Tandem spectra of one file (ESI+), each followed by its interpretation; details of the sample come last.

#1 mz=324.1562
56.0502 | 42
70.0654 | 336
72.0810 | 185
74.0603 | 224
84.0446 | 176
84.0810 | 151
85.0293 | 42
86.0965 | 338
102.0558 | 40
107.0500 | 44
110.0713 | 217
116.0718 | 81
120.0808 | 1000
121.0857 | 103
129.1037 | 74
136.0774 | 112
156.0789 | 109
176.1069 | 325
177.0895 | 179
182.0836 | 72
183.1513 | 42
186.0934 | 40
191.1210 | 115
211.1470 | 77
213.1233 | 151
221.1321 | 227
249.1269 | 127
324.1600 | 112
[M+H]+ of C15H21N3O5; a weak lead is Phe-Ala-Ser, CC(NC(=O)C(N)Cc1ccccc1)C(=O)NC(CO)C(=O)O or something close to it. Observed at 0.7 min.
Fragment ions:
  m/z 213.1233 C10H17N2O3+
  m/z 177.0895 C9H11N3O+•
  m/z 176.1069 C11H14NO+
  m/z 120.0808 C8H10N+
  m/z 116.0718 C5H10NO2+
  m/z 110.0713 C5H8N3+
  m/z 107.0500 C7H7O+
  m/z 102.0558 C4H8NO2+
  m/z 86.0965 C5H12N+
  m/z 85.0293 C4H5O2+
  m/z 84.0810 C5H10N+
  m/z 84.0446 C4H6NO+
  m/z 74.0603 C3H8NO+
  m/z 72.0810 C4H10N+
  m/z 70.0654 C4H8N+
  m/z 56.0502 C3H6N+

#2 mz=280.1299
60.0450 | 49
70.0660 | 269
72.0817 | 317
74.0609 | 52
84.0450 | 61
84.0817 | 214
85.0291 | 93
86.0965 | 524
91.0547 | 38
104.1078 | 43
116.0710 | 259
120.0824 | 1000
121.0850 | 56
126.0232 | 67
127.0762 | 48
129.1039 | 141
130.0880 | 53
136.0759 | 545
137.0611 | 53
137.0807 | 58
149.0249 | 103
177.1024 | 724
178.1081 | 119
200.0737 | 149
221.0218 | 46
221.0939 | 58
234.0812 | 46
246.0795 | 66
Likely formula C13H17N3O4 ([M+H]+, ion C13H18N3O4+). Likely class: Carboxylic acids and derivatives. Observed at 1.0 min.
Fragment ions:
  m/z 221.0939 C11H13N2O3+ (loss of C2H5NO)
  m/z 177.1024 C10H13N2O+
  m/z 136.0759 C8H10NO+
  m/z 127.0762 C7H11O2+
  m/z 116.0710 C5H10NO2+
  m/z 104.1078 C5H14NO+
  m/z 86.0965 C5H12N+
  m/z 85.0291 C4H5O2+
  m/z 84.0817 C5H10N+
  m/z 84.0450 C4H6NO+
  m/z 74.0609 C3H8NO+
  m/z 72.0817 C4H10N+
  m/z 70.0660 C4H8N+
  m/z 60.0450 C2H6NO+

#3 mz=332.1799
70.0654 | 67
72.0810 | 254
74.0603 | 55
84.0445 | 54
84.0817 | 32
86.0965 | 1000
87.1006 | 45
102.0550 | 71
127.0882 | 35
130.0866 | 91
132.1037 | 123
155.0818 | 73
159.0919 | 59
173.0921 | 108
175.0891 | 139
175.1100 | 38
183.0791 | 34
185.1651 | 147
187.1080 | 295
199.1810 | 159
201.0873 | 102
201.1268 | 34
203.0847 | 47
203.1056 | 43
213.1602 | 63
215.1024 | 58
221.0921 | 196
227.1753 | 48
Likely formula C14H25N3O6 ([M+H]+, ion C14H26N3O6+). A better scan would help confirm this. Observed at 1.1 min.
Fragment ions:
  m/z 227.1753 C12H23N2O2+
  m/z 221.0921 C11H13N2O3+
  m/z 215.1024 C9H15N2O4+
  m/z 213.1602 C11H21N2O2+
  m/z 201.0873 C8H13N2O4+
  m/z 199.1810 C11H23N2O+
  m/z 187.1080 C8H15N2O3+
  m/z 185.1651 C10H21N2O+
  m/z 173.0921 C7H13N2O3+
  m/z 159.0919 C10H11N2+
  m/z 155.0818 C7H11N2O2+
  m/z 130.0866 C6H12NO2+
  m/z 102.0550 C4H8NO2+
  m/z 86.0965 C5H12N+
  m/z 84.0445 C4H6NO+
  m/z 74.0603 C3H8NO+
  m/z 72.0810 C4H10N+
  m/z 70.0654 C4H8N+

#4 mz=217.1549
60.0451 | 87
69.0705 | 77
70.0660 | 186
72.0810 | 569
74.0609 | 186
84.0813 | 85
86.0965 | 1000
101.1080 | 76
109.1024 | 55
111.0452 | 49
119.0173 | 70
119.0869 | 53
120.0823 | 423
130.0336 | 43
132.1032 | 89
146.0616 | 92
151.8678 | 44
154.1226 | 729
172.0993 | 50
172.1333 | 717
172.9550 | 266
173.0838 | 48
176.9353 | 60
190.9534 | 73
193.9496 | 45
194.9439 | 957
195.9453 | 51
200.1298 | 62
Likely formula C10H20N2O3 ([M+H]+, ion C10H21N2O3+). Observed at 1.2 min.
Fragment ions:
  m/z 172.1333 C9H18NO2+ (loss of CH3NO)
  m/z 154.1226 C9H16NO+ (loss of CH5NO2)
  m/z 132.1032 C6H14NO2+ (loss of C4H7NO)
  m/z 111.0452 C6H7O2+
  m/z 109.1024 C8H13+
  m/z 101.1080 C5H13N2+
  m/z 86.0965 C5H12N+
  m/z 84.0813 C5H10N+
  m/z 74.0609 C3H8NO+
  m/z 72.0810 C4H10N+
  m/z 70.0660 C4H8N+
  m/z 69.0705 C5H9+
  m/z 60.0451 C2H6NO+

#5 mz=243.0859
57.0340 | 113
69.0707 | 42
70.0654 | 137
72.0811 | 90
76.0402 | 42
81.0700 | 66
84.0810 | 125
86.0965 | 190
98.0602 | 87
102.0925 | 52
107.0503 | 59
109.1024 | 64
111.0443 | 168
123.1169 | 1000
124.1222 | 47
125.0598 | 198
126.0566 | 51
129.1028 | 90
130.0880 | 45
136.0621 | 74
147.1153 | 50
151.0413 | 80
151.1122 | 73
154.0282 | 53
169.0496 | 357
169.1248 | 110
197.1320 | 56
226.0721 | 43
Tentative composition C12H11N4O2+. This spectrum alone may not be enough to confirm it. Some main peaks are unassigned, so the spectrum may be mixed. Observed at 1.5 min.

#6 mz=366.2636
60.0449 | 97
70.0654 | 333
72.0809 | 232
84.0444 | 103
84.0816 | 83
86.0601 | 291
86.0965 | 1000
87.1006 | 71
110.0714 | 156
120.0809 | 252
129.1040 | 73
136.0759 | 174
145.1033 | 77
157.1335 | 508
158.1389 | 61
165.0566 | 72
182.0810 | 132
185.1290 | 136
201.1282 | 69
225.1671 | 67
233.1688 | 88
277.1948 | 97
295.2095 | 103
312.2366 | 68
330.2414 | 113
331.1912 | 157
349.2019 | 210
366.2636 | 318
Tentative composition C21H36NO4+. This spectrum alone may not be enough to confirm it. Observed at 2.0 min.
Fragment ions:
  m/z 366.2636 C21H36NO4+ (precursor)
  m/z 330.2414 C21H32NO2+ (loss of 2 H2O)
  m/z 277.1948 C21H25+ (loss of H11NO4)
  m/z 201.1282 C14H17O+
  m/z 182.0810 C9H12NO3+
  m/z 136.0759 C8H10NO+
  m/z 120.0809 C8H10N+
  m/z 86.0965 C5H12N+
  m/z 86.0601 C4H8NO+
  m/z 84.0816 C5H10N+
  m/z 84.0444 C4H6NO+
  m/z 72.0809 C4H10N+
  m/z 70.0654 C4H8N+
  m/z 60.0449 C2H6NO+

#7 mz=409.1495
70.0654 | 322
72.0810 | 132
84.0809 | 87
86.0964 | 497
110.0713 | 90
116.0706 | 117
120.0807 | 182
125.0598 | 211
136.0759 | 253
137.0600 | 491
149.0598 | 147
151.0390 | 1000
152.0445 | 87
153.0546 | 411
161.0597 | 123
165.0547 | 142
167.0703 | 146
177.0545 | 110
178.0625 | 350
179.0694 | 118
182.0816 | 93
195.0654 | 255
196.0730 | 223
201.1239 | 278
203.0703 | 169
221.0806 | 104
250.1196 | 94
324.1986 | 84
Tentative formulas, best first: C21H21N4O5+ (100% of fragment height). Small ions: 120.0807 C8H10N+, 116.0706 C5H10NO2+, 86.0964 C5H12N+, 84.0809 C5H10N+, 72.0810 C4H10N+, 70.0654 C4H8N+. Commonly read as 120.0807 (phenylalanine immonium), 86.0964 (leucine or isoleucine immonium), 70.0654 (proline immonium), though other structures fit. Observed at 2.0 min.

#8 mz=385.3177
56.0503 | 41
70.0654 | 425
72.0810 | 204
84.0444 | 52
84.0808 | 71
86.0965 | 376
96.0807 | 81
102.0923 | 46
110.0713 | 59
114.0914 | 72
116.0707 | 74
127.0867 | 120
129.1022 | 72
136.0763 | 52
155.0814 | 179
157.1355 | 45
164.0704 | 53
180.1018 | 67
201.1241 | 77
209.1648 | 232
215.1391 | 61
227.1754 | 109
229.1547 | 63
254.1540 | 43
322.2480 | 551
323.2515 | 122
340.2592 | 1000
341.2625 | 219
Tentative formulas, best first: C20H41N4O3+ (90% of fragment height). Neutral losses: C2H7N to 340.2592. Small ions: 116.0707 C5H10NO2+, 96.0807 C6H10N+, 86.0965 C5H12N+, 84.0808 C5H10N+, 84.0444 C4H6NO+, 72.0810 C4H10N+, 70.0654 C4H8N+. Commonly read as 86.0965 (leucine or isoleucine immonium), 70.0654 (proline immonium), though other structures fit. Observed at 2.1 min.

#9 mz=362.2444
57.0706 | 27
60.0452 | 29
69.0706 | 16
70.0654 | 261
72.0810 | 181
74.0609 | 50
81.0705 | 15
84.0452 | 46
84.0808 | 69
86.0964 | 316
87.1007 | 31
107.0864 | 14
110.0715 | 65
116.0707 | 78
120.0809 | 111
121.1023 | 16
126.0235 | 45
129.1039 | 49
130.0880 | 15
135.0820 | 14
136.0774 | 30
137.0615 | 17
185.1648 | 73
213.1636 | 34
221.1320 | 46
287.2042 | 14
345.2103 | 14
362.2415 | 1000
Tentative formulas, best first: C20H32N3O3+ (82% of fragment height). Small ions: 121.1023 C9H13+, 120.0809 C8H10N+, 116.0707 C5H10NO2+, 86.0964 C5H12N+, 84.0808 C5H10N+, 84.0452 C4H6NO+, 74.0609 C3H8NO+, 72.0810 C4H10N+, 70.0654 C4H8N+, 69.0706 C5H9+, 60.0452 C2H6NO+, 57.0706 C4H9+. Commonly read as 120.0809 (phenylalanine immonium), 86.0964 (leucine or isoleucine immonium), 84.0808 (lysine or pipecolate immonium), though other structures fit. Observed at 2.1 min.

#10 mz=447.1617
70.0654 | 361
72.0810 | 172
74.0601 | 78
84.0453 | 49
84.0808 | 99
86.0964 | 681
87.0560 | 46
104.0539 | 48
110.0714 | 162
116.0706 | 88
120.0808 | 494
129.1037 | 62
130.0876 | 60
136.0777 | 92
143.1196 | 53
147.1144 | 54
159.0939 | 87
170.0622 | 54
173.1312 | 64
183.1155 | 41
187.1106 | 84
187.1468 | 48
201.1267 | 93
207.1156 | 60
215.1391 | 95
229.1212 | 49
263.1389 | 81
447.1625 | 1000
Small ions: 120.0808 C8H10N+, 116.0706 C5H10NO2+, 87.0560 C3H7N2O+, 86.0964 C5H12N+, 84.0808 C5H10N+, 84.0453 C4H6NO+, 74.0601 C3H8NO+, 72.0810 C4H10N+, 70.0654 C4H8N+. Commonly read as 120.0808 (phenylalanine immonium), 86.0964 (leucine or isoleucine immonium), 70.0654 (proline immonium), though other structures fit. Observed at 2.1 min.

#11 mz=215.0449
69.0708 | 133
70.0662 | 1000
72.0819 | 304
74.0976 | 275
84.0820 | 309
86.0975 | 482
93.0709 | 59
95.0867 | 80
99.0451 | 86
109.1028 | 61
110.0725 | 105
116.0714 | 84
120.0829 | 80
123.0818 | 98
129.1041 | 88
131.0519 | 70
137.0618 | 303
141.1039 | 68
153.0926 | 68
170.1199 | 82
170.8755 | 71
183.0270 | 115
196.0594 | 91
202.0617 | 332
Small ions: 99.0451 C5H7O2+. Observed at 2.1 min.

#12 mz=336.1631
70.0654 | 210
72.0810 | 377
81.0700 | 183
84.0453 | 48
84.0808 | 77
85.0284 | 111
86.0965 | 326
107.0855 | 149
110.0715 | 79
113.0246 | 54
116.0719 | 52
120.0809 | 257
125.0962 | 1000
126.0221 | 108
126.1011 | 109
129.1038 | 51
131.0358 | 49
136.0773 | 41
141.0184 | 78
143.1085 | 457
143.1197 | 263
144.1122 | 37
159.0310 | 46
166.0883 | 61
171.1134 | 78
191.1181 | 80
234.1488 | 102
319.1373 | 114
Tentative composition C14H26NO8+. A better scan would help confirm this. Observed at 2.1 min.
Fragment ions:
  m/z 319.1373 C14H23O8+ (loss of NH3)
  m/z 141.0184 C6H5O4+
  m/z 125.0962 C8H13O+
  m/z 113.0246 C5H5O3+
  m/z 107.0855 C8H11+
  m/z 85.0284 C4H5O2+
  m/z 81.0700 C6H9+

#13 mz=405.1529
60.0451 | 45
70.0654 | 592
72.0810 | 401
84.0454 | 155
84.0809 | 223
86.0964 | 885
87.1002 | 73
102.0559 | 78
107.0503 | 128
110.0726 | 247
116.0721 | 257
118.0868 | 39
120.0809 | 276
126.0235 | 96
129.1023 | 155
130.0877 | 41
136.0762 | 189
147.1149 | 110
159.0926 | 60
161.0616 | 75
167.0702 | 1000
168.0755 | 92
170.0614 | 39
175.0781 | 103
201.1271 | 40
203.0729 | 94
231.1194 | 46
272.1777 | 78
Small ions: 120.0809 C8H10N+, 107.0503 C7H7O+, 102.0559 C4H8NO2+, 86.0964 C5H12N+, 84.0809 C5H10N+, 84.0454 C4H6NO+, 72.0810 C4H10N+, 70.0654 C4H8N+. Commonly read as 120.0809 (phenylalanine immonium), 86.0964 (leucine or isoleucine immonium), 84.0809 (lysine or pipecolate immonium), though other structures fit. Observed at 2.2 min.

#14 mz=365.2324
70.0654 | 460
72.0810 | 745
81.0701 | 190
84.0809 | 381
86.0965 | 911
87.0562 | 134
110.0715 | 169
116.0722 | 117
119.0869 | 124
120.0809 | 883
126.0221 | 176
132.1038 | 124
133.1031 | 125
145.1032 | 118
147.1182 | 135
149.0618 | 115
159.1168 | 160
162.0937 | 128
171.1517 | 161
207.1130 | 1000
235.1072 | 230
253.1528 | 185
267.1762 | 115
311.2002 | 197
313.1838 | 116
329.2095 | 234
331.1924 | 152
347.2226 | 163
Neutral losses: H2O to 347.2226, 3 H2O to 311.2002. Small ions: 159.1168 C12H15+, 120.0809 C8H10N+, 87.0562 C3H7N2O+, 86.0965 C5H12N+, 84.0809 C5H10N+, 81.0701 C6H9+, 72.0810 C4H10N+, 70.0654 C4H8N+. Commonly read as 120.0809 (phenylalanine immonium), 86.0965 (leucine or isoleucine immonium), 84.0809 (lysine or pipecolate immonium), though other structures fit. Observed at 2.4 min.

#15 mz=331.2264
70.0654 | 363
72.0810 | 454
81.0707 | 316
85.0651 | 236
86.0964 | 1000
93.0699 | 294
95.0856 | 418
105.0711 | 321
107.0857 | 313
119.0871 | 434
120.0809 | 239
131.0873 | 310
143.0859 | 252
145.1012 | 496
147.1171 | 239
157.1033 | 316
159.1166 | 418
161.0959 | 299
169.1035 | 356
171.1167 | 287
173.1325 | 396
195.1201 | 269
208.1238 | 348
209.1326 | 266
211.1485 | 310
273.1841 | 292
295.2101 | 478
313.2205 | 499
Small ions: 173.1325 C13H17+, 171.1167 C13H15+, 159.1166 C12H15+, 147.1171 C11H15+, 145.1012 C11H13+, 143.0859 C11H11+, 120.0809 C8H10N+, 107.0857 C8H11+, 105.0711 C8H9+, 95.0856 C7H11+, 93.0699 C7H9+, 86.0964 C5H12N+, 81.0707 C6H9+, 72.0810 C4H10N+, 70.0654 C4H8N+. Commonly read as 120.0809 (phenylalanine immonium), 86.0964 (leucine or isoleucine immonium), 70.0654 (proline immonium), though other structures fit. Observed at 2.5 min.

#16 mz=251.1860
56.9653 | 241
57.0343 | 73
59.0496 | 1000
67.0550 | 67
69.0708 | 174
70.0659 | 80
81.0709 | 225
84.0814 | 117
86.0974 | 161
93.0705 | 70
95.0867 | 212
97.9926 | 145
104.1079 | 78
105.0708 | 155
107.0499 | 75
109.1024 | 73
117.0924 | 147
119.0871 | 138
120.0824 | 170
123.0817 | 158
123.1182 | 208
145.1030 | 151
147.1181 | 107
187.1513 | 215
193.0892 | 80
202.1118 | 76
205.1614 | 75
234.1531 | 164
Small ions: 109.1024 C8H13+, 104.1079 C5H14NO+, 86.0974 C5H12N+, 84.0814 C5H10N+, 70.0659 C4H8N+, 59.0496 C3H7O+. Commonly read as 86.0974 (leucine or isoleucine immonium), though other structures fit. Observed at 2.5 min.

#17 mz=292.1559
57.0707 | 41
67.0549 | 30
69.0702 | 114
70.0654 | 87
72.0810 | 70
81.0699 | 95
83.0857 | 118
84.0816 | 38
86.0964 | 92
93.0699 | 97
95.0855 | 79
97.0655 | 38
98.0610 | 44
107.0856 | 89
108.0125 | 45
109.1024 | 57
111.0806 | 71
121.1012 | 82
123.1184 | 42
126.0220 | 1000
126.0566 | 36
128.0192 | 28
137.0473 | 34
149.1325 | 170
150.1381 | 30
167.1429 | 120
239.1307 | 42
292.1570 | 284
Tentatively the lipid FA 11:1 amide of taurine (C13H25NO4S, [M+H]+). Observed at 2.6 min.
Fragment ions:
  m/z 292.1570 C13H26NO4S+ (precursor)
  m/z 239.1307 C10H23O4S+ (loss of C3H3N)
  m/z 167.1429 C11H19O+
  m/z 149.1325 C11H17+
  m/z 126.0220 C2H8NO3S+
  m/z 121.1012 C9H13+
  m/z 111.0806 C7H11O+
  m/z 109.1024 C8H13+
  m/z 108.0125 C2H6NO2S+
  m/z 107.0856 C8H11+
  m/z 98.0610 C5H8NO+
  m/z 95.0855 C7H11+
  m/z 93.0699 C7H9+
  m/z 86.0964 C5H12N+
  m/z 83.0857 C6H11+
  m/z 81.0699 C6H9+
  m/z 72.0810 C4H10N+
  m/z 70.0654 C4H8N+
  m/z 69.0702 C5H9+
  m/z 57.0707 C4H9+

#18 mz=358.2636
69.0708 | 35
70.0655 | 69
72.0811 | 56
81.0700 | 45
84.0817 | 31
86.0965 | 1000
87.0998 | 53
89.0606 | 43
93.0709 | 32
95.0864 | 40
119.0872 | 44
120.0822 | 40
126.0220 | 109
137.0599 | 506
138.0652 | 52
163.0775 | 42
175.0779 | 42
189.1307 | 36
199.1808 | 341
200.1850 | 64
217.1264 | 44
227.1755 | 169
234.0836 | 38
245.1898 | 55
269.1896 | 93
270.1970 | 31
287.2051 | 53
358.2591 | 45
Small ions: 86.0965 C5H12N+, 72.0811 C4H10N+, 70.0655 C4H8N+. Commonly read as 86.0965 (leucine or isoleucine immonium), though other structures fit. Observed at 2.7 min.

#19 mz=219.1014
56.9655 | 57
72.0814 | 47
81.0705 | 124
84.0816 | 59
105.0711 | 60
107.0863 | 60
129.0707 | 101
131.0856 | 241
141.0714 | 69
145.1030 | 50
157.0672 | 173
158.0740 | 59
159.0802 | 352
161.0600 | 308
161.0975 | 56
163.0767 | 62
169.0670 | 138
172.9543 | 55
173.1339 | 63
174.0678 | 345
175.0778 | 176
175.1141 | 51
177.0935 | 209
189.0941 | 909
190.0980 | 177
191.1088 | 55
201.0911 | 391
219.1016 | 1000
Ion formula C13H15O3+; adduct and structure open. Observed at 2.7 min.
Fragment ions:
  m/z 219.1016 C13H15O3+ (precursor)
  m/z 201.0911 C13H13O2+ (loss of H2O)
  m/z 174.0678 C11H10O2+•
  m/z 163.0767 C10H11O2+ (loss of C3H4O)
  m/z 161.0600 C10H9O2+ (loss of C3H6O)
  m/z 159.0802 C11H11O+ (loss of C2H4O2)
  m/z 131.0856 C10H11+ (loss of C3H4O3)
  m/z 129.0707 C10H9+ (loss of C3H6O3)
  m/z 107.0863 C8H11+
  m/z 105.0711 C8H9+
  m/z 81.0705 C6H9+

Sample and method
Species: Mus musculus
Acquired on: Q-Exactive
Preparation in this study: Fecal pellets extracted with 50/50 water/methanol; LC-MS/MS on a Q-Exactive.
Genotype: LDLR knockout
Extract: 50/50 water/methanol
Material: feces
Cage: 12
Treatment: room air control
Latitude and longitude as deposited: 32.84 N, 117.26 W
Medium: high-fat diet
Time: collection 7
Setting: On counter
Dose: 4 weeks
Data set: Mouse Fecal Metabolites
Keywords: Mouse, Fecal, Feces
